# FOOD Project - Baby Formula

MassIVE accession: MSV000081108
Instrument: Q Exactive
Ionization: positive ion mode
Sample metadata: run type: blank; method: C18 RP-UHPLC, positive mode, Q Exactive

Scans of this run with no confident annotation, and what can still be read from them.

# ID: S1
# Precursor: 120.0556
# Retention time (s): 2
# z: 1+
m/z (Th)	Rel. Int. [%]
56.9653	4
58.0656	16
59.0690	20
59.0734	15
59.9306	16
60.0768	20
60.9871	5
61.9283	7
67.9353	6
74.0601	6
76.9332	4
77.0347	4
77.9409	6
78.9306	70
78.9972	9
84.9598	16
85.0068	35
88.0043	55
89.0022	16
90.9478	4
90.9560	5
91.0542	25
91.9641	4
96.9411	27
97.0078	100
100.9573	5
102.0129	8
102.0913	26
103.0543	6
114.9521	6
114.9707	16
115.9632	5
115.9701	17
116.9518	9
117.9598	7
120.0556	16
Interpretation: Ion formula probably C6H6N3+. The call may need more than this one scan.

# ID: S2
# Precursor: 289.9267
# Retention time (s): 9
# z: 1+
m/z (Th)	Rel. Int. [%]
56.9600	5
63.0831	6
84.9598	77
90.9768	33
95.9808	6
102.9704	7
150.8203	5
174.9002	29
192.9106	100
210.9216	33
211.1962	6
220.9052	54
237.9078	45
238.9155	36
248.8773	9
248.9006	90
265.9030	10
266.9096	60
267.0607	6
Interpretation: Likely inorganic or metal-containing ion. Estimated probability 0.80.

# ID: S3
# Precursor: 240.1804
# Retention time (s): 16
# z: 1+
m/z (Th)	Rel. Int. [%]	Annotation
89.0597	94	C4H9O2+
90.0628	5
107.0703	9	C4H11O3+
133.0859	43
151.0965	8	C6H15O4+ loss of C4H11NO
177.1122	9	C8H17O4+ loss of C2H9NO
195.1226	100	C8H19O5+ loss of C2H7N
196.1259	5
Interpretation: Likely 3,6,9,12-Tetraoxatetradecan-1-ol, CCOCCOCCOCCOCCO (C10H22O5, [M+NH4]+). Likely class: Organooxygen compounds. Estimated probability 0.73.
Chance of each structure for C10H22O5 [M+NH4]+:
3,6,9,12-Tetraoxatetradecan-1-ol, CCOCCOCCOCCOCCO 0.73
not listed 0.27

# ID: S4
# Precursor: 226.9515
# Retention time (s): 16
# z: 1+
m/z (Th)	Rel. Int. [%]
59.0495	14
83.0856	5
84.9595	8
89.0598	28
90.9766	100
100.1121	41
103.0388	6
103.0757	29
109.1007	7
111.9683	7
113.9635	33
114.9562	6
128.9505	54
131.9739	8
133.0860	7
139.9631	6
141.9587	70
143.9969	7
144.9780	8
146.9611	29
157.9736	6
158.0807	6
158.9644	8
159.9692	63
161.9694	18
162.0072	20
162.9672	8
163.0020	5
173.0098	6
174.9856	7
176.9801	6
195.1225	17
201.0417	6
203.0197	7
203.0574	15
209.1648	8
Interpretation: No confident match or formula.

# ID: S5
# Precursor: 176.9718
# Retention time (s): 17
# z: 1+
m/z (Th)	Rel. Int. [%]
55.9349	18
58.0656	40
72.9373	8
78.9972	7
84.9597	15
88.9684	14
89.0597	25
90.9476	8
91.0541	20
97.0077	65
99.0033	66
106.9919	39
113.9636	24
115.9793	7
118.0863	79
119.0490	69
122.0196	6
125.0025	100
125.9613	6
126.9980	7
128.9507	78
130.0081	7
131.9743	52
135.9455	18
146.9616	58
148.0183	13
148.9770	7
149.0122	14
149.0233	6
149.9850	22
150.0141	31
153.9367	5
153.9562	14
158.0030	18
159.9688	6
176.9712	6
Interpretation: Probably not a sample metabolite as such: iron adduct ion, FeC3H7NO4+. Estimated probability 0.92.

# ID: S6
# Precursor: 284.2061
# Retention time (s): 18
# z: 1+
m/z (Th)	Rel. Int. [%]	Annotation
73.0285	3
87.0441	7	C4H7O2+
89.0597	92	C4H9O2+
133.0859	75	C6H13O3+
151.0957	3
177.1118	12
195.1219	4	C8H19O5+ loss of C4H11NO
239.1489	100	C10H23O6+ loss of C2H7N
240.1516	4
251.9191	3
Interpretation: [M+NH4]+ of C12H26O6; best candidate, uncertain: 3,6,9,12,15-Pentaoxaheptadecan-1-ol, CCOCCOCCOCCOCCOCCO. Estimated probability 0.55.
Chance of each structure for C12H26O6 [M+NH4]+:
3,6,9,12,15-Pentaoxaheptadecan-1-ol, CCOCCOCCOCCOCCOCCO 0.55
not listed 0.45

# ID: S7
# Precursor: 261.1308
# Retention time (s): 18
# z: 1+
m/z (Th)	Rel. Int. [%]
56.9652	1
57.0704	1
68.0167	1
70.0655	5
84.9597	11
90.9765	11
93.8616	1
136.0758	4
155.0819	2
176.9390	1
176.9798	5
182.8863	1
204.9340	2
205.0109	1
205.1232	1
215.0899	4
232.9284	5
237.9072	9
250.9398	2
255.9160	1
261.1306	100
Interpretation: Losses from the precursor: C2H6O to 215.0899.

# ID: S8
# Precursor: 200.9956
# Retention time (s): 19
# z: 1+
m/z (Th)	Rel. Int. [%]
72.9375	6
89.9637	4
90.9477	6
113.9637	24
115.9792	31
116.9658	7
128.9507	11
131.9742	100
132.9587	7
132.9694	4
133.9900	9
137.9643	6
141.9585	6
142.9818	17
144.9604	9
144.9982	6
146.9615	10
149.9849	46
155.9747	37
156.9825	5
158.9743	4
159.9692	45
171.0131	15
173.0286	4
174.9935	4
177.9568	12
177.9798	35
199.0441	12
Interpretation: Likely inorganic or metal-containing ion. Estimated probability 0.80.
